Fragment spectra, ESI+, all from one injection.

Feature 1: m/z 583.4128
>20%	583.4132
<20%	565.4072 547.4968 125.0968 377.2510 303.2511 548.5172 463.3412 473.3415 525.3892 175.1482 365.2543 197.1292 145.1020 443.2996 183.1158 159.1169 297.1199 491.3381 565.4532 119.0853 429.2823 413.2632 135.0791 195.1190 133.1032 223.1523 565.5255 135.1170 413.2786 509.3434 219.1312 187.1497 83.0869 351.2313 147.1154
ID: Ion formula probably C40H55O3+. Class: Prenol lipids. It comes off at 3.6 min.
Candidates, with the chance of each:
Adonixanthin, CC(C=CC=C(C)C=CC1=C(C)CC(O)CC1(C)C)=CC=CC=C(C)C=CC=C(C)C=CC1=C(C)C(=O)C(O)CC1(C)C as [M+H]+ 19%
Cyclodiadinoxanthin, CC(C#CC1=C(C)CC(O)CC1(C)C)=CC=CC(C)=CC=CC=C(C)C=CC=C(C)C=CC12OC(CC1(C)C)CC2(C)O as [M+H]+ 13%
CC(C=CC=C(C)C=CC1=C(C)CC(O)CC1(C)C)=CC=CC=C(C)C=CC=C(C)C=CC12OC(CC1(C)C)C(=O)C2C as [M+H]+ 7%
CC(C=CC=C(C)C=CC12OC(CC1(C)C)CC2(C)O)=CC=CC=C(C)C=CC=C(C)C=CC12OC1(C)CC(O)CC2(C)C as [M+H-H2O]+ 5%
other 56%
Peak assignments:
119.0853 C9H11+
125.0968 C8H13O+
135.1170 C10H15+
145.1020 C11H13+
159.1169 C12H15+
175.1482 C13H19+
351.2313 C24H31O2+
473.3415 C33H45O2+ loss of C7H10O
509.3434 C36H45O2+ loss of C4H10O
565.4072 C40H53O2+ loss of H2O
583.4132 C40H55O3+ (precursor)

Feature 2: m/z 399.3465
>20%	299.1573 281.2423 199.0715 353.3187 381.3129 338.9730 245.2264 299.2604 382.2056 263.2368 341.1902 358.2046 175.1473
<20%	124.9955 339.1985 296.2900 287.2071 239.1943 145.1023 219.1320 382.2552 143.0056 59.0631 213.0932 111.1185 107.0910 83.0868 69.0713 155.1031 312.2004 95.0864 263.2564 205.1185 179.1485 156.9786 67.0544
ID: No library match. No confident formula. Fragments with one fitting formula: 95.0864 C7H11+, 67.0544 C5H7+. It comes off at 3.2 min.

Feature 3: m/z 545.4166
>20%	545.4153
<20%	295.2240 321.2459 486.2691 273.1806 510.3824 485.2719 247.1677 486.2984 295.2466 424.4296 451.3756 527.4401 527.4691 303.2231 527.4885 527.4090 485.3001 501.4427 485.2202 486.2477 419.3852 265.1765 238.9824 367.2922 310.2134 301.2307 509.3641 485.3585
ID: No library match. No confident formula. Neutral losses: H2O to 527.4090, H2O + NH3 to 510.3824. It comes off at 3.2 min.

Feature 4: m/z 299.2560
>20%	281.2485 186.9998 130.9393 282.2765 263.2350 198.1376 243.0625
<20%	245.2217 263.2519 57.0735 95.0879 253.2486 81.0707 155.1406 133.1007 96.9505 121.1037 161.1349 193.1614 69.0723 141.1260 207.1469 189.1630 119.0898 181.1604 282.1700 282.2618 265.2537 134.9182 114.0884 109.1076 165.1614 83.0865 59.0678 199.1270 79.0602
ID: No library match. No confident formula. Neutral losses: 2 H2O to 263.2350. Fragments with one fitting formula: 81.0707 C6H9+. It comes off at 2.9 min.

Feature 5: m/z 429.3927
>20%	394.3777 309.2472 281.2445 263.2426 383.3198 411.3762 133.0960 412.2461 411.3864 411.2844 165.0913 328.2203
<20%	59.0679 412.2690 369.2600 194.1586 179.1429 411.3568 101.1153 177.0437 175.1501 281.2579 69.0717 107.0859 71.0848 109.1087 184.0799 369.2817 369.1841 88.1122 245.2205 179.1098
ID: Ion formula probably C26H53O4+. It comes off at 3.2 min.

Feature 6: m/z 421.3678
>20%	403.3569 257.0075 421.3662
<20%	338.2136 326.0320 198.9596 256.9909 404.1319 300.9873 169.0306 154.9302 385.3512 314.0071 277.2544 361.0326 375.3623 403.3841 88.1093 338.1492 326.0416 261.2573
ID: Ion formula probably C27H49O3+. It comes off at 3.5 min.

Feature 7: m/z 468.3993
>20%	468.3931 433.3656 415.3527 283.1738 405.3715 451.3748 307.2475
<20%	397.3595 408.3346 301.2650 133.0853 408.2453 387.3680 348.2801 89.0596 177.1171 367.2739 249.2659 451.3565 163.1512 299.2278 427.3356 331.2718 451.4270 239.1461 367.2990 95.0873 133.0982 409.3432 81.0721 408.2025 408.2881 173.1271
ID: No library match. No confident formula. Neutral losses: NH3 to 451.3748, H2O + NH3 to 433.3656. Fragments with one fitting formula: 89.0596 C4H9O2+. It comes off at 3.1 min.

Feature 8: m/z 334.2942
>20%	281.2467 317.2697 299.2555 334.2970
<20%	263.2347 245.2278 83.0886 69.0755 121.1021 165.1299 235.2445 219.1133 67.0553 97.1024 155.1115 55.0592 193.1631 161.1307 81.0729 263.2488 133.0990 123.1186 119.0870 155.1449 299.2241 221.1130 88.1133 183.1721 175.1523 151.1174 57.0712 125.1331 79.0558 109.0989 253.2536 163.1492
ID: Likely 9,10-Dihydroxystearic acid, CCCCCCCCC(O)C(O)CCCCCCCC(=O)O or a close isomer (C18H36O4, [M+NH4]+). Class: Fatty Acyls. It comes off at 2.9 min.
Candidates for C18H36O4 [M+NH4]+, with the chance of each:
9,10-Dihydroxystearic acid, CCCCCCCCC(O)C(O)CCCCCCCC(=O)O 71%
9,18-dihydroxyoctadecanoic acid, O=C(O)CCCCCCCC(O)CCCCCCCCCO 4%
6,7-dihydroxyoctadecanoic acid, CCCCCCCCCCCC(O)C(O)CCCCC(=O)O 3%
10,11-dihydroxy stearic acid, CCCCCCCC(O)C(O)CCCCCCCCC(=O)O 3%
other 19%
Peak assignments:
67.0553 C5H7+
121.1021 C9H13+
245.2278 C18H29+ loss of H11NO4
281.2467 C18H33O2+ loss of 2 H2O + NH3
317.2697 C18H37O4+ loss of NH3
334.2970 C18H40NO4+ (precursor)

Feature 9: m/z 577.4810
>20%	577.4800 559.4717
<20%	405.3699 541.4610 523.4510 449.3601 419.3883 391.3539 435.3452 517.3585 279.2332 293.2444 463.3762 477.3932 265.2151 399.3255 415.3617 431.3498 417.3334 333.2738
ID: Ion formula probably C36H65O5+. It comes off at 3.1 min.
Peak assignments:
279.2332 C18H31O2+
419.3883 C28H51O2+ loss of C8H14O3
435.3452 C27H47O4+ loss of C9H18O
523.4510 C36H59O2+ loss of 3 H2O
541.4610 C36H61O3+ loss of 2 H2O
559.4717 C36H63O4+ loss of H2O
577.4800 C36H65O5+ (precursor)

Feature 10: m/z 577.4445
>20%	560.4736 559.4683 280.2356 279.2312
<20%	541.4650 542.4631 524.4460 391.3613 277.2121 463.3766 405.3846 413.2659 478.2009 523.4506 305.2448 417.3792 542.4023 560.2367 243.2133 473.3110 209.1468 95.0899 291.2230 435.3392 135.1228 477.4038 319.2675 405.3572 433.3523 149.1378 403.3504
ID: Ion formula probably C35H61O6+. It comes off at 3.7 min.

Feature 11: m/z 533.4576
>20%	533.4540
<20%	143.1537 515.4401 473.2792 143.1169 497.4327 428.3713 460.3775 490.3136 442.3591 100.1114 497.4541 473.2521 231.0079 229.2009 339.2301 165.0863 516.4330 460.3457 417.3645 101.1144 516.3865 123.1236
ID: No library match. No confident formula. Fragments with one fitting formula: 143.1537 C8H19N2+, 100.1114 C6H14N+. It comes off at 3.4 min.

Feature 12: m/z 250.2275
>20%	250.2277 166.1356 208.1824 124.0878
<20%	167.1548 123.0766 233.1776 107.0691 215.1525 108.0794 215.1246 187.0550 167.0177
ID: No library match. No confident formula. Neutral losses: C3H6 to 208.1824. Fragments with one fitting formula: 167.1548 C10H19N2+. It comes off at 3.1 min.

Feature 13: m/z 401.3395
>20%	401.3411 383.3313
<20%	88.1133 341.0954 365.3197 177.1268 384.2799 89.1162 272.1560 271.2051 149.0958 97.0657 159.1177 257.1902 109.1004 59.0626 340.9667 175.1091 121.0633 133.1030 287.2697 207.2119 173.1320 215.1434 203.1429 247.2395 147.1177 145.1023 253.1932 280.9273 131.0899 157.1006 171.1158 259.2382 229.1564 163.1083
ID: C27H45O2+; most likely C27H44O2 as [M+H]+. No structure assigned. Class: Steroids and steroid derivatives. It comes off at 3.6 min.
Candidates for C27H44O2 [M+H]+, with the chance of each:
alfacalcidol, C=C1C(=CC=C2CCCC3(C)C2CCC3C(C)CCCC(C)C)CC(O)CC1O 25%
7-Dehydrocholesterol 5,6-oxide, CC(C)CCCC(C)C1CCC2C3=CC4OC45CC(O)CCC5(C)C3CCC21C 9%
cholesta-5,7-dien-3beta,25-diol, CC(CCCC(C)(C)O)C1CCC2C3=CC=C4CC(O)CCC4(C)C3CCC21C 8%
other 58%
Peak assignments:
97.0657 C6H9O+
109.1004 C8H13+
149.0958 C10H13O+
159.1177 C12H15+
177.1268 C12H17O+
257.1902 C18H25O+ loss of C9H20O
271.2051 C19H27O+ loss of C8H18O
365.3197 C27H41+ loss of 2 H2O
383.3313 C27H43O+ loss of H2O
401.3411 C27H45O2+ (precursor)

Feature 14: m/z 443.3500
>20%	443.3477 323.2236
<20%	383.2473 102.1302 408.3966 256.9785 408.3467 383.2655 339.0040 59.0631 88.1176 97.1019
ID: Ion formula probably C27H48NaO3+. This ion alone may not settle the call. It comes off at 3.4 min.

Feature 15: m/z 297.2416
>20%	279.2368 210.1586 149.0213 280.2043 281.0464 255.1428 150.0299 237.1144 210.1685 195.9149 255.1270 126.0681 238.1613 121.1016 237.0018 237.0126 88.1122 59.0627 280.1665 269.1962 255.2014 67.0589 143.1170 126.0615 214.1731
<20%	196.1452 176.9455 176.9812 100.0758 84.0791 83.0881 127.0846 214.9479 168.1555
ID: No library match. No confident formula. Fragments with one fitting formula: 121.1016 C9H13+, 88.1122 C5H14N+. It comes off at 3.5 min.

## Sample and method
Sample metadata: run type: pooled QC
Title: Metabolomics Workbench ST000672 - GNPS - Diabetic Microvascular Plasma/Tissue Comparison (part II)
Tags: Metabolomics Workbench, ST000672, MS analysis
